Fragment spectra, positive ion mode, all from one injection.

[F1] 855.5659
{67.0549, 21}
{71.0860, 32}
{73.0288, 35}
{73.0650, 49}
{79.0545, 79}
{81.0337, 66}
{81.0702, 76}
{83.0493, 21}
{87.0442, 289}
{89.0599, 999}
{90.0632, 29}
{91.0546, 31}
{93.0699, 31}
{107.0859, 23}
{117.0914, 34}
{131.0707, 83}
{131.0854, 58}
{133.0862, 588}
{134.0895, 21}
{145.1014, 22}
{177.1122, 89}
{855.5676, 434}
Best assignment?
Likely formula C41H84O16 ([M+Na]+, ion C41H84NaO16+). This ion alone may not settle the call. Estimated probability 0.73. RT = 6.6 min

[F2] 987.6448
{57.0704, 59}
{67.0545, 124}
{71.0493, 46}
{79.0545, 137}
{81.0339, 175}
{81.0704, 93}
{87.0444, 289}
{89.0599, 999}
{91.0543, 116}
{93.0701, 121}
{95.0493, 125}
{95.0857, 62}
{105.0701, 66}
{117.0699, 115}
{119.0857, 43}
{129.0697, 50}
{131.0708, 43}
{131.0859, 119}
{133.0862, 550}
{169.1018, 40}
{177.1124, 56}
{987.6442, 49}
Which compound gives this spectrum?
Tentatively CCCCCCCCCCCOCCOCCOCCOCCOCCOCCOCCOCCOCCOCCOCCOCCOCCOCCOCCOCCOCCOCCO or a related isomer (C47H96O19, [M+Na]+). This ion alone may not settle the call. Estimated probability 0.51. RT = 6.6 min

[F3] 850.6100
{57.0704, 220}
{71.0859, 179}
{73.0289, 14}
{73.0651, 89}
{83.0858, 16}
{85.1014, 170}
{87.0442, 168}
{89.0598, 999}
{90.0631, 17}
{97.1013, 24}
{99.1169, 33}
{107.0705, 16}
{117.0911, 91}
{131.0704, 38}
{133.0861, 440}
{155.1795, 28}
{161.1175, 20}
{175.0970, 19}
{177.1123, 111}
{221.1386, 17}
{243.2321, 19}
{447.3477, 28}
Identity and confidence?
Fragment formulas: 117.0911 C6H13O2+, 89.0598 C4H9O2+, 87.0442 C4H7O2+, 85.1014 C6H13+, 71.0859 C5H11+, 57.0704 C4H9+. Tentatively CCCCCCCCCCCOCCOCCOCCOCCOCCOCCOCCOCCOCCOCCOCCOCCOCCOCCOCCO or a related isomer (C41H84O16, [M+NH4]+). Likely class: Organooxygen compounds. Estimated probability 0.52. RT = 6.6 min.
Possible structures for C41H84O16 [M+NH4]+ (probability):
- CCCCCCCCCCCOCCOCCOCCOCCOCCOCCOCCOCCOCCOCCOCCOCCOCCOCCOCCO, p=0.40
- other, p=0.60

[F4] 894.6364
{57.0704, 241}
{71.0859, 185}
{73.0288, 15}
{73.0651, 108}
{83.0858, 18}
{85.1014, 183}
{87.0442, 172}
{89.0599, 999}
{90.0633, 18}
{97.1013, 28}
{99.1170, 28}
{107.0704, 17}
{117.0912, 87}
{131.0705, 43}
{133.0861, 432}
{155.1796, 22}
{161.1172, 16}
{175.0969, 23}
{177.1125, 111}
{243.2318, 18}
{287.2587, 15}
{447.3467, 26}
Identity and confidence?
Tentatively CCCCCCCCCCCOCCOCCOCCOCCOCCOCCOCCOCCOCCOCCOCCOCCOCCOCCOCCOCCO or a related isomer (C43H88O17, [M+NH4]+). Likely class: Organooxygen compounds. Estimated probability 0.69. RT = 6.6 min.
Possible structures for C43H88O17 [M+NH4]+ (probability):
- CCCCCCCCCCCOCCOCCOCCOCCOCCOCCOCCOCCOCCOCCOCCOCCOCCOCCOCCOCCO, p=0.69
- other, p=0.31

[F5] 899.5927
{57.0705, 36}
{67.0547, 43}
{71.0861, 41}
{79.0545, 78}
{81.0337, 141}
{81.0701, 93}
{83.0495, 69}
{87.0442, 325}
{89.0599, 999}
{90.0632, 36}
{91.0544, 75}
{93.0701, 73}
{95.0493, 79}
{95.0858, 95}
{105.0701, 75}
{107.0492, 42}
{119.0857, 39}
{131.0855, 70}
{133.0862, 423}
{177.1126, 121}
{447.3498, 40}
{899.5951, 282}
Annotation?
Tentatively CCCCCCCCCCCOCCOCCOCCOCCOCCOCCOCCOCCOCCOCCOCCOCCOCCOCCOCCOCCO or a related isomer (C43H88O17, [M+Na]+). Likely class: Organooxygen compounds. This ion alone may not settle the call. Estimated probability 0.64. RT = 6.6 min

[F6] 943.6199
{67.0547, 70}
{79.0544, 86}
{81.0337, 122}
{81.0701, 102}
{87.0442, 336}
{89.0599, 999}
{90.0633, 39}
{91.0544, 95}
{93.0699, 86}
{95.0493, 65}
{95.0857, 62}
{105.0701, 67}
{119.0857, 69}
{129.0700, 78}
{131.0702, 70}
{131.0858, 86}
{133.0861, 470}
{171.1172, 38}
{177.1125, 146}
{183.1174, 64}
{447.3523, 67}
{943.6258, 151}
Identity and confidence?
Likely formula C45H92O18 ([M+Na]+, ion C45H92NaO18+). Likely class: Organooxygen compounds. This ion alone may not settle the call. Estimated probability 0.83. RT = 6.6 min

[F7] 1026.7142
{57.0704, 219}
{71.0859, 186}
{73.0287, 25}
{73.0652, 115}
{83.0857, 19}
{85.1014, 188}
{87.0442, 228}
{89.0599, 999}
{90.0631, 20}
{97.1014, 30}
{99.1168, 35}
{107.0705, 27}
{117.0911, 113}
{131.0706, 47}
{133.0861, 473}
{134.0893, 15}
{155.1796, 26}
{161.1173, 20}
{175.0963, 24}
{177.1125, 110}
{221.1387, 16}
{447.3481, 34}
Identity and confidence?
Fragment formulas: 89.0599 C4H9O2+, 87.0442 C4H7O2+, 57.0704 C4H9+. Best ion formula, uncertain: C49H104NO20+. Estimated probability 0.70. RT = 6.6 min.
Possible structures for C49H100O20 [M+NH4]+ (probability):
- CCCCCCCCCCCOCCOCCOCCOCCOCCOCCOCCOCCOCCOCCOCCOCCOCCOCCOCCOCCOCCOCCOCCO, p=0.45
- other, p=0.55

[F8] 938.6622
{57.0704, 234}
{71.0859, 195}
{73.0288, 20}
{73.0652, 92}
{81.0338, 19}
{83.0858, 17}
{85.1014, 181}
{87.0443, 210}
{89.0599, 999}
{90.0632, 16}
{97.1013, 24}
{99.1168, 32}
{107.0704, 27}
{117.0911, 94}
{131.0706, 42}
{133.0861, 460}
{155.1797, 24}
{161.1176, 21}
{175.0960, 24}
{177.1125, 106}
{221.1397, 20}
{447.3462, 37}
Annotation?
Fragments: 117.0911 C6H13O2+, 89.0599 C4H9O2+, 87.0443 C4H7O2+, 85.1014 C6H13+, 71.0859 C5H11+, 57.0704 C4H9+. Tentatively CCCCCCCCCCCOCCOCCOCCOCCOCCOCCOCCOCCOCCOCCOCCOCCOCCOCCOCCOCCOCCO or a related isomer (C45H92O18, [M+NH4]+). Likely class: Organooxygen compounds. Estimated probability 0.50. RT = 6.6 min.
Possible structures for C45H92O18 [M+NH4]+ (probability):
- CCCCCCCCCCCOCCOCCOCCOCCOCCOCCOCCOCCOCCOCCOCCOCCOCCOCCOCCOCCOCCO, p=0.50
- other, p=0.50

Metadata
Instrument: Q Exactive
Run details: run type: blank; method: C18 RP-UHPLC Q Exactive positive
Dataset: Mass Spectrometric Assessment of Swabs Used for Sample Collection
Keywords: Swab, metabolomics, GNPS, feces
